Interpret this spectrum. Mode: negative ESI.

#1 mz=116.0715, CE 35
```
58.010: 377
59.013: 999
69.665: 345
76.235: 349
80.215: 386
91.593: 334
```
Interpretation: Composition C5H10NO2-; not identified further. This scan alone may not settle the call. Much of the strong signal is not assigned to this ion. Elutes at 11.3 min.

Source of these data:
Organism or sample type: Vibrio cholerae
Instrument: Thermo Fusion Orbitrap
Study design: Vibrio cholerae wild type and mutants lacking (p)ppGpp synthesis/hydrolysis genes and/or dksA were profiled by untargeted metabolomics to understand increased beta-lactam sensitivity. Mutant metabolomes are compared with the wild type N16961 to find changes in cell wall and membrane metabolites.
Sample metadata: material: bacterial cells; method: hilic neg; strain: N16961 background; sample source: Bacterial origin; factor: mutanat
Dataset: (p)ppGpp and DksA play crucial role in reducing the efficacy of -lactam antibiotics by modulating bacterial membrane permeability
